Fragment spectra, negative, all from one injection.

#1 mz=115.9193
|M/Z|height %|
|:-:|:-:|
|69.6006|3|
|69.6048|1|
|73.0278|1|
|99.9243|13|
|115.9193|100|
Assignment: Reads as inorganic or metal-containing ion. This scan alone may not settle the call. Estimated probability 0.78. Observed at 24.4 min. Collision energy 21.5.

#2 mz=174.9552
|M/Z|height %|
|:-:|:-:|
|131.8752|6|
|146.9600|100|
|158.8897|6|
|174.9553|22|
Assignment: Reads as inorganic or metal-containing ion. Estimated probability 0.80. Observed at 24.4 min. Collision energy 21.5.

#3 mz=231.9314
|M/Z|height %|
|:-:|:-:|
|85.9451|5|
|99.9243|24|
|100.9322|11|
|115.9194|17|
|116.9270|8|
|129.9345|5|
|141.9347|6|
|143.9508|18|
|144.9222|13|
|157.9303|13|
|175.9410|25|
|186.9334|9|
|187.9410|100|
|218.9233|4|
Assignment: Reads as inorganic or metal-containing ion. Estimated probability 0.80. Observed at 24.4 min. Collision energy 21.5.

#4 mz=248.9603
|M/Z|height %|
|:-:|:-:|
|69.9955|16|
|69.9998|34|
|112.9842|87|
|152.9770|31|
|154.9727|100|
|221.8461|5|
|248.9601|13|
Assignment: Reads as inorganic or metal-containing ion. Estimated probability 0.80. Observed at 24.4 min. Collision energy 21.5.

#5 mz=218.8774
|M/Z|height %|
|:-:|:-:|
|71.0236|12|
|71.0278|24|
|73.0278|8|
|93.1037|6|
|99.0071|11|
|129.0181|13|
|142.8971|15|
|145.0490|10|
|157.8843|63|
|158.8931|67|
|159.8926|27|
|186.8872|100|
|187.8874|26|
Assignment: Reads as inorganic or metal-containing ion. Estimated probability 0.80. Observed at 24.4 min. Collision energy 21.5.

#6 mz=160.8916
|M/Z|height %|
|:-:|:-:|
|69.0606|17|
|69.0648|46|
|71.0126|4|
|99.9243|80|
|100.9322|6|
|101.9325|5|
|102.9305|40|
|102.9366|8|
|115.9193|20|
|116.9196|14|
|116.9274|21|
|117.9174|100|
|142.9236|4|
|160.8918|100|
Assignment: Reads as inorganic or metal-containing ion. Estimated probability 0.80. The spectrum may be mixed. Observed at 24.4 min. Collision energy 21.5.

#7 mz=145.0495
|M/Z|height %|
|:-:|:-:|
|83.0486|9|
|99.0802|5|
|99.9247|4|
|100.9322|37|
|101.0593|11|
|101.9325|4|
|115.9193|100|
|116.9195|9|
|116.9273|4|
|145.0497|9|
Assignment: Reads as inorganic or metal-containing ion. Estimated probability 0.80. The spectrum may be mixed. Observed at 24.4 min. Collision energy 21.5.

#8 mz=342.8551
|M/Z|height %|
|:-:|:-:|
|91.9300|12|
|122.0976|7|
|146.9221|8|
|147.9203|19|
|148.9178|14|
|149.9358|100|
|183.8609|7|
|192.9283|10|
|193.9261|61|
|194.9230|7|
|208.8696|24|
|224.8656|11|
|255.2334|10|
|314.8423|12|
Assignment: Reads as inorganic or metal-containing ion. Estimated probability 0.80. Observed at 24.4 min. Collision energy 21.5.

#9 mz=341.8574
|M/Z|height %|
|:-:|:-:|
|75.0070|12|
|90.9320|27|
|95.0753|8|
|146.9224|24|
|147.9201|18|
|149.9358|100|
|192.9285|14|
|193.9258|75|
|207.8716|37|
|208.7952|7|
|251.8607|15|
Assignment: Reads as inorganic or metal-containing ion. Estimated probability 0.80. Observed at 24.4 min. Collision energy 21.5.

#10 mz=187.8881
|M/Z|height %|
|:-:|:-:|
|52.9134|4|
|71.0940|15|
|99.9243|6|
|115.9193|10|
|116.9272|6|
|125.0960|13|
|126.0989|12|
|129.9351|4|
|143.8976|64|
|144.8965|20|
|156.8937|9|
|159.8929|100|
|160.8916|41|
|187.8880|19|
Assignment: Reads as inorganic or metal-containing ion. Estimated probability 0.80. Observed at 24.4 min. Collision energy 21.5.

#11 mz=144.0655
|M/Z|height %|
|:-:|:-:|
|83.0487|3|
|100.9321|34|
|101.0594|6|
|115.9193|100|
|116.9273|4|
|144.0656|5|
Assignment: Reads as inorganic or metal-containing ion. Estimated probability 0.80. Observed at 24.4 min. Collision energy 21.5.

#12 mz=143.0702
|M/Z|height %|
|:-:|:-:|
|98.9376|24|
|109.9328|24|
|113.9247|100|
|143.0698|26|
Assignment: Reads as inorganic or metal-containing ion. This scan alone may not settle the call. Estimated probability 0.78. The spectrum may be mixed. Observed at 24.4 min. Collision energy 21.5.

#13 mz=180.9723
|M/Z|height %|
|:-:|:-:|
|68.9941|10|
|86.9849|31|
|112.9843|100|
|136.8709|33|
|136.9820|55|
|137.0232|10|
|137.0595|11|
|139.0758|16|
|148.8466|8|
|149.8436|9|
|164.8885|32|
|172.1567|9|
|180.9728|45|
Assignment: Reads as inorganic or metal-containing ion. Estimated probability 0.80. The spectrum may be mixed. Observed at 24.5 min. Collision energy 21.5.

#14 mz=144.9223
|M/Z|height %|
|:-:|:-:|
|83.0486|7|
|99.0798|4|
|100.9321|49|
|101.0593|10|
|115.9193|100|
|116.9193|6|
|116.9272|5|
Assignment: Reads as inorganic or metal-containing ion. Estimated probability 0.80. Observed at 24.5 min. Collision energy 21.5.

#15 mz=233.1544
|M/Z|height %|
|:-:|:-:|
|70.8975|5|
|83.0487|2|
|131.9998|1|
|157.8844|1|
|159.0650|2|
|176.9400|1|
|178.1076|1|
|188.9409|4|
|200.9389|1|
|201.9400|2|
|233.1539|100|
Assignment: Reads as inorganic or metal-containing ion. This scan alone may not settle the call. Estimated probability 0.78. Observed at 24.5 min. Collision energy 21.5.

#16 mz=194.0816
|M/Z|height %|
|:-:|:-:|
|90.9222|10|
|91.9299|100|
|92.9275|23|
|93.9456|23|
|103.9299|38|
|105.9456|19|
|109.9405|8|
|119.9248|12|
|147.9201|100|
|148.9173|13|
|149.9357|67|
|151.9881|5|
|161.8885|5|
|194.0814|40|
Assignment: Reads as inorganic or metal-containing ion. Estimated probability 0.80. The spectrum may be mixed. Observed at 24.5 min. Collision energy 21.5.

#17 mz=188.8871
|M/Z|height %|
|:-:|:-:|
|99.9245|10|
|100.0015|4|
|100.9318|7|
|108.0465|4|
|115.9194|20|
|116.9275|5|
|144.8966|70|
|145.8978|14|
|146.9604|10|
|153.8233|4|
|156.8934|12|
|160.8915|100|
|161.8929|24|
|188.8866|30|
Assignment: Reads as inorganic or metal-containing ion. Estimated probability 0.80. Observed at 24.5 min. Collision energy 21.5.

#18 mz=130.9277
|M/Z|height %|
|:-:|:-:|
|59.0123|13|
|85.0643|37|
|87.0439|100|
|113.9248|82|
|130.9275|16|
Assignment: Reads as inorganic or metal-containing ion. This scan alone may not settle the call. Estimated probability 0.78. The spectrum may be mixed. Observed at 24.5 min. Collision energy 21.5.

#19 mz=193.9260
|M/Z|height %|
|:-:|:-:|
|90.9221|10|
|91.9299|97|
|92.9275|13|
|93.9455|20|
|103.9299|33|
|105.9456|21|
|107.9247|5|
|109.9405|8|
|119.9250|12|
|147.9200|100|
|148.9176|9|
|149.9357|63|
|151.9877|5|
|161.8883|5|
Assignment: Reads as inorganic or metal-containing ion. Estimated probability 0.80. Observed at 24.5 min. Collision energy 21.5.

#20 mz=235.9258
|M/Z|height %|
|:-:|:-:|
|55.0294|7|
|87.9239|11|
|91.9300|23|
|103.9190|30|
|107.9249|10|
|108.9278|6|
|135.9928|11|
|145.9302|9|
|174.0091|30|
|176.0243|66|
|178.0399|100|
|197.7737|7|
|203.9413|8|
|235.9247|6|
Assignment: Reads as inorganic or metal-containing ion. Estimated probability 0.80. Observed at 24.5 min. Collision energy 21.5.

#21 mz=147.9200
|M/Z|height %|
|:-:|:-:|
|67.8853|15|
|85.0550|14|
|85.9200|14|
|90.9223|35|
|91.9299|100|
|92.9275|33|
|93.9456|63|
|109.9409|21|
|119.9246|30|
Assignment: Reads as inorganic or metal-containing ion. Estimated probability 0.80. Observed at 24.5 min. Collision energy 21.5.

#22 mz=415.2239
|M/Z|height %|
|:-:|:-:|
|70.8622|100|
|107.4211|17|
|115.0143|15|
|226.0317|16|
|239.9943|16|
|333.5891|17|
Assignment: Ion formula probably C23H31N2O5-. Much of the strong signal is not assigned to this ion. Observed at 24.5 min. Collision energy 21.5.

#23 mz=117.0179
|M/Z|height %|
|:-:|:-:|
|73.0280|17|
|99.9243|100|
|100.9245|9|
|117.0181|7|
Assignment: Reads as inorganic or metal-containing ion. Estimated probability 0.80. The spectrum may be mixed. Observed at 24.5 min. Collision energy 21.5.

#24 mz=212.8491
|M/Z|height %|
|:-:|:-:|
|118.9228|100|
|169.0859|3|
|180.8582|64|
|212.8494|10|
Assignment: Reads as inorganic or metal-containing ion. Estimated probability 0.80. The spectrum may be mixed. Observed at 24.5 min. Collision energy 21.5.

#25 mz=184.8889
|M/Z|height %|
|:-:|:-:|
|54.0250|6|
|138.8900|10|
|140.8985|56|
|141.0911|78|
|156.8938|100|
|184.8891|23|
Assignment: Losses from the precursor: CO to 156.8938, CO2 to 140.8985. No confident formula. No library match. The spectrum may be mixed. Observed at 24.5 min. Collision energy 21.5.

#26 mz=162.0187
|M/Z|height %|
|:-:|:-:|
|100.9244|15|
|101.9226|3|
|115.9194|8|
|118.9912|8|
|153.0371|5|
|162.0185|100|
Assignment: Reads as inorganic or metal-containing ion. Estimated probability 0.65. The spectrum may be mixed. Observed at 24.5 min. Collision energy 21.5.

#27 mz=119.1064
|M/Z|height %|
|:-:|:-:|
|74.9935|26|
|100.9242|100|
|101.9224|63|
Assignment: Reads as inorganic or metal-containing ion. This scan alone may not settle the call. Estimated probability 0.78. The spectrum may be mixed. Observed at 24.5 min. Collision energy 21.5.

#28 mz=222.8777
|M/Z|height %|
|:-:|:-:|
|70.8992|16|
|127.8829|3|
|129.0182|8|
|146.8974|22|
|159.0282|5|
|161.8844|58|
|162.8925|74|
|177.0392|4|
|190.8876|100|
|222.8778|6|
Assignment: Reads as inorganic or metal-containing ion. Estimated probability 0.80. Observed at 24.5 min. Collision energy 21.5.

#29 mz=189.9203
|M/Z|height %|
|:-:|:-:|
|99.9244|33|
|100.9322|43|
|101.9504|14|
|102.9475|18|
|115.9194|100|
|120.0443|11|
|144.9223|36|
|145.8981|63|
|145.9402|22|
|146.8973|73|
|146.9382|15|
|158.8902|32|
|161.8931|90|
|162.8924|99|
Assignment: Reads as inorganic or metal-containing ion. Estimated probability 0.80. Observed at 24.5 min. Collision energy 21.5.

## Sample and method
Sample origin: Solanum lycopersicum
MS platform: Thermo Q Exactive Plus Orbitrap
Material: roots
Treatment: hypoxia (48 h waterlogging)
Strain: Moneymaker
Extract: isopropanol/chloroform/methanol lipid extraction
Method: C30 reversed phase, negative mode
Title: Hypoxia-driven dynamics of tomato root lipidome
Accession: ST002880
